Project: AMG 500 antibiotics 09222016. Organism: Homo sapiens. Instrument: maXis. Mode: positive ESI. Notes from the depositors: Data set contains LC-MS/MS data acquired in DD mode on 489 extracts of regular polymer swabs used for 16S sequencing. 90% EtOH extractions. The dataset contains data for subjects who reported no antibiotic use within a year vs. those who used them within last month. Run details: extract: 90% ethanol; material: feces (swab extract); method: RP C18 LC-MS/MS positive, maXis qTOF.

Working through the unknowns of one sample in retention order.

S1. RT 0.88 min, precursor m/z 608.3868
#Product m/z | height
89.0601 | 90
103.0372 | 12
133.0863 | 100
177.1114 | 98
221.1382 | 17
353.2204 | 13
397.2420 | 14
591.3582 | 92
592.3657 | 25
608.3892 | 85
By mass alone: 133.0863 C6H13O3+, 89.0601 C4H9O2+. No formula scored well. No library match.

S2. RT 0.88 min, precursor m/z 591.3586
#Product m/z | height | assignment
87.0443 | 15 | C4H7O2+
89.0604 | 100 | C4H9O2+ (piece *CCOCCO)
131.0709 | 9 | C6H11O3+
133.0857 | 76 | C6H13O3+ (piece *CCOCCOCCO)
134.0880 | 14 | 
177.1116 | 57 | C8H17O4+ (piece *CCOCCOCCOCCO)
221.1404 | 20 | 
371.2119 | 7 | 
547.3390 | 7 | 
591.3500 | 15 | 
[M+H]+ of C26H54O14, probably HO-PEG13-OH, OCCOCCOCCOCCOCCOCCOCCOCCOCCOCCOCCOCCOCCO. Estimated probability 0.89.
Possible structures for C26H54O14 [M+H]+ (probability): HO-PEG13-OH, OCCOCCOCCOCCOCCOCCOCCOCCOCCOCCOCCOCCOCCO: 0.89; none of these: 0.11

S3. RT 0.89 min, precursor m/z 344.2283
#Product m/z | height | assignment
89.0597 | 52 | C4H9O2+
103.0409 | 13 | 
133.0857 | 70 | C6H13O3+
134.0900 | 15 | 
177.1124 | 25 | C8H17O4+
239.1550 | 11 | 
283.1722 | 15 | 
327.1997 | 100 | 
328.2043 | 17 | 
329.2086 | 6 | 
Composition C14H34NO8+; not identified further. Likely class: Organooxygen compounds. Estimated probability 1.00.

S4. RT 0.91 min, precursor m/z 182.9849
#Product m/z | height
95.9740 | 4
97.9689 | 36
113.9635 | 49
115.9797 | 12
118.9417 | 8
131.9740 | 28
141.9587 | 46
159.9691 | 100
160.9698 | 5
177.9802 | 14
Reads as inorganic or metal-containing ion. Estimated probability 0.80.

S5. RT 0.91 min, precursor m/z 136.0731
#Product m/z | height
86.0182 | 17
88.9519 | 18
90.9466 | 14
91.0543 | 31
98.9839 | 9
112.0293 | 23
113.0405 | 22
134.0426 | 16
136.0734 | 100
Composition C6H11NNaO+; not identified further. This ion alone may not settle the call.

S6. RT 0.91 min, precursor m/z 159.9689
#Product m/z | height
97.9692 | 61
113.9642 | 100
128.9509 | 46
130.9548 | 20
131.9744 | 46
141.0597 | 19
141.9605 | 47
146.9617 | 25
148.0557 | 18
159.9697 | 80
Reads as inorganic or metal-containing ion. Estimated probability 0.65.

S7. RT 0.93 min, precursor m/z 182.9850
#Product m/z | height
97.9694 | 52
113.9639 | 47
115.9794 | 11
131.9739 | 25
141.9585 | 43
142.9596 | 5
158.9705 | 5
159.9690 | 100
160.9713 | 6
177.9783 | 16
Reads as inorganic or metal-containing ion. Estimated probability 0.80.

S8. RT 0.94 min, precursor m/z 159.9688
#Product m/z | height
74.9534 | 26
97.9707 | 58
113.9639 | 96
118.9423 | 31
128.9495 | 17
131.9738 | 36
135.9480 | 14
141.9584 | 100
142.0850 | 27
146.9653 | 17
Reads as inorganic or metal-containing ion. Estimated probability 0.80.
